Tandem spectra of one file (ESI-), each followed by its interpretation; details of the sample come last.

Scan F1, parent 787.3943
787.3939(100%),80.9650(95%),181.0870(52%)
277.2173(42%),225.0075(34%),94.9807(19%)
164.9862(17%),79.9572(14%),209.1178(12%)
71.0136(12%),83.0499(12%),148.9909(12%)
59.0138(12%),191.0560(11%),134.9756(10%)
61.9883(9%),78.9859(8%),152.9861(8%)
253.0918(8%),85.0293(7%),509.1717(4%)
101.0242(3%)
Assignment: Ion formula probably C39H63O14S-. (p = 0.58). Collision energy 27.5.
Peaks: 59.0138 C2H3O2-; 71.0136 C3H3O2-; 78.9859 CH3O2S-; 80.9650 HO3S-; 83.0499 C5H7O-; 85.0293 C4H5O2-; 94.9807 CH3O3S-; 134.9756 C3H3O4S-; 148.9909 C4H5O4S-; 152.9861 C3H5O5S-; 164.9862 C4H5O5S-; 181.0870 C10H13O3-; 191.0560 C7H11O6-; 209.1178 C12H17O3-; 225.0075 C6H9O7S-; 253.0918 C9H17O8-; 277.2173 C18H29O2-; 787.3939 precursor

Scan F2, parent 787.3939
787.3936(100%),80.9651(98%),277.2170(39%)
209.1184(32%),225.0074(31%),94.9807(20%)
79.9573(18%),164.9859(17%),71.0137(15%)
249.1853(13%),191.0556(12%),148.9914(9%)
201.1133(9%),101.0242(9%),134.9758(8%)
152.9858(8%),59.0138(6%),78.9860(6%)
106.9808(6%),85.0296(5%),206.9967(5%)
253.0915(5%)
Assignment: Ion formula probably C39H63O14S-. (p = 0.58). Collision energy 27.5.
Peaks: 59.0138 C2H3O2-; 71.0137 C3H3O2-; 78.9860 CH3O2S-; 80.9651 HO3S-; 85.0296 C4H5O2-; 94.9807 CH3O3S-; 101.0242 C4H5O3-; 106.9808 C2H3O3S-; 134.9758 C3H3O4S-; 148.9914 C4H5O4S-; 152.9858 C3H5O5S-; 164.9859 C4H5O5S-; 191.0556 C7H11O6-; 201.1133 C10H17O4-; 206.9967 C6H7O6S-; 209.1184 C12H17O3-; 225.0074 C6H9O7S-; 249.1853 C16H25O2-; 277.2170 C18H29O2-; 787.3936 precursor

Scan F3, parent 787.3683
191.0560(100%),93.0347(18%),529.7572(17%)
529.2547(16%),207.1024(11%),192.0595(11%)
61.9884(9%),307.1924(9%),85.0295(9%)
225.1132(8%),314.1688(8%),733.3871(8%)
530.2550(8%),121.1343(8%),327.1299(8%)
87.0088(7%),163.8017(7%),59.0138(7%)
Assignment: Small ions: 93.0347 C6H5O-, 87.0088 C3H3O3-, 85.0295 C4H5O2-, 59.0138 C2H3O2-. Commonly read as 93.0347 (phenolate), though other structures fit. Collision energy 27.5.

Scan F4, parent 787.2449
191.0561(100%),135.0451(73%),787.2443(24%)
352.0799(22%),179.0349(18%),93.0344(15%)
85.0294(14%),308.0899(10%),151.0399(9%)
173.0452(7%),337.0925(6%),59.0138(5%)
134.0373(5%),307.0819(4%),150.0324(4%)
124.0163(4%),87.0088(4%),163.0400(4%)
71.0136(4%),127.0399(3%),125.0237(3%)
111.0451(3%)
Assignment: Small ions: 93.0344 C6H5O-, 85.0294 C4H5O2-. Collision energy 27.5.

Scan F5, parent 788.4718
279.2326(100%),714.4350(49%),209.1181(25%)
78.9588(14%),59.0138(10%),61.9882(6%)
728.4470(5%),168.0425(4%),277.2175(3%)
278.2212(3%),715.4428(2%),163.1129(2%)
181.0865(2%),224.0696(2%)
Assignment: A weak lead: PC 30:4;O2, C38H68NO10P, [M+CH3COO]-. (p = 0.52). Collision energy 27.5.
Peaks: 59.0138 C2H3O2-; 78.9588 O3P-; 209.1181 C12H17O3-; 279.2326 C18H31O2-; 714.4350 C37H65NO10P- (loss of C3H6O2)

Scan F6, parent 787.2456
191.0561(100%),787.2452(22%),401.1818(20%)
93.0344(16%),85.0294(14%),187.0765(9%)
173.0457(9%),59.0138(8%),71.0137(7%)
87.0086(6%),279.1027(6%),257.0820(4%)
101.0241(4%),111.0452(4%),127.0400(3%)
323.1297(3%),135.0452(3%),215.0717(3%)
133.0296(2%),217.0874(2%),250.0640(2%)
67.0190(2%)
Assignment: Small ions: 173.0457 C7H9O5-, 93.0344 C6H5O-, 87.0086 C3H3O3-, 85.0294 C4H5O2-, 71.0137 C3H3O2-, 59.0138 C2H3O2-. Commonly read as 93.0344 (phenolate), though other structures fit. Collision energy 27.5.

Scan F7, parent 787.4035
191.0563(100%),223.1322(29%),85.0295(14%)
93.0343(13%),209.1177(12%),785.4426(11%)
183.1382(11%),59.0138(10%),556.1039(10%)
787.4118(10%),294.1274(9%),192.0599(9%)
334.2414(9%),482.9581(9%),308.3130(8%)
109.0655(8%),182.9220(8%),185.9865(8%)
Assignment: Small ions: 109.0655 C7H9O-, 93.0343 C6H5O-, 85.0295 C4H5O2-, 59.0138 C2H3O2-. Collision energy 27.5.

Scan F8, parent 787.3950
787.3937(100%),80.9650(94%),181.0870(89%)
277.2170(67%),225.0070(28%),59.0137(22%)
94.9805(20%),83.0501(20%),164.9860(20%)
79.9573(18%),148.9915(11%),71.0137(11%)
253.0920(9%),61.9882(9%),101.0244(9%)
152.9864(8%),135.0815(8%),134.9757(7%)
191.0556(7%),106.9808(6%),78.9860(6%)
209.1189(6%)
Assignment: Ion formula probably C39H63O14S-. (p = 0.58). Collision energy 27.5.
Peaks: 59.0137 C2H3O2-; 71.0137 C3H3O2-; 78.9860 CH3O2S-; 80.9650 HO3S-; 83.0501 C5H7O-; 94.9805 CH3O3S-; 101.0244 C4H5O3-; 106.9808 C2H3O3S-; 134.9757 C3H3O4S-; 135.0815 C9H11O-; 148.9915 C4H5O4S-; 152.9864 C3H5O5S-; 164.9860 C4H5O5S-; 181.0870 C10H13O3-; 191.0556 C7H11O6-; 209.1189 C12H17O3-; 225.0070 C6H9O7S-; 253.0920 C9H17O8-; 277.2170 C18H29O2-; 787.3937 precursor

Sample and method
Study organism: Nerium oleander
Mass spectrometer: Q Exactive
Dataset: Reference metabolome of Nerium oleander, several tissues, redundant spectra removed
